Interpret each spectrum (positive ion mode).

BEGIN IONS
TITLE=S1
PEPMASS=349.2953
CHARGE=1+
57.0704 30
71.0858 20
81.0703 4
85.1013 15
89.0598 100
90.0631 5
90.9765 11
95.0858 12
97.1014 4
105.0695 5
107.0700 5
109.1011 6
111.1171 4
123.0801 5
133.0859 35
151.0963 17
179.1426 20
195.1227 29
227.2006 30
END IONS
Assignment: [M+H]+ of C19H40O5; a weak lead is 2-[2-[2-(2-undecoxyethoxy)ethoxy]ethoxy]ethanol, CCCCCCCCCCCOCCOCCOCCOCCO or something close to it. Likely class: Organooxygen compounds. Retention time: 5.4 min.
Ranked candidates for C19H40O5 [M+H]+: 2-[2-[2-(2-undecoxyethoxy)ethoxy]ethoxy]ethanol, CCCCCCCCCCCOCCOCCOCCOCCO: 69% | not listed: 31%
Annotated peaks: 57.0704 C4H9+ | 71.0858 C5H11+ | 81.0703 C6H9+ | 85.1013 C6H13+ | 95.0858 C7H11+ | 97.1014 C7H13+ | 105.0695 C8H9+ | 107.0700 C4H11O3+ | 109.1011 C8H13+ | 111.1171 C8H15+ | 123.0801 C8H11O+ | 151.0963 C6H15O4+ | 179.1426 C12H19O+ | 195.1227 C8H19O5+

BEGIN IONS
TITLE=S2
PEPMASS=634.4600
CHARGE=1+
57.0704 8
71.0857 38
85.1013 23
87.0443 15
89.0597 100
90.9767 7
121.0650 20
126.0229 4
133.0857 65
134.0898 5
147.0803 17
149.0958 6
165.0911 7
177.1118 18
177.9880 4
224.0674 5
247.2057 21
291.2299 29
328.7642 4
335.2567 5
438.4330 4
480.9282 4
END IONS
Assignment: Low-mass fragments fit 89.0597 C4H9O2+, 87.0443 C4H7O2+, 85.1013 C6H13+, 71.0857 C5H11+, 57.0704 C4H9+. Commonly read as 89.0597 (polyethylene glycol unit), though other structures fit. Retention time: 5.4 min.

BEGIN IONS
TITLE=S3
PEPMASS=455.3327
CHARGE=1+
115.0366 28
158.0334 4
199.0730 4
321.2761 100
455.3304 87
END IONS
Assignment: Likely formula C24H48O6 ([M+Na]+, ion C24H48NaO6+). Likely class: Fatty Acyls. This scan alone may not settle the call. Retention time: 5.5 min.
Annotated peaks: 115.0366 C3H8NaO3+ | 321.2761 C19H38NaO2+ | 455.3304 precursor

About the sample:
Species: Mus musculus
MS platform: Q Exactive
Preparation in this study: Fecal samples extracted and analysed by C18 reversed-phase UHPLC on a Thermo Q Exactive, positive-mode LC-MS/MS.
Sample: time: before sleep disruption; treatment: control (no sleep disruption); strain: C57BL/6N; latitude and longitude as deposited: 42.06 N, 87.67 W; medium: high-fat diet; method: C18 RP UHPLC, Q Exactive, positive mode; material: feces
Study: ONR MouseStudy
MassIVE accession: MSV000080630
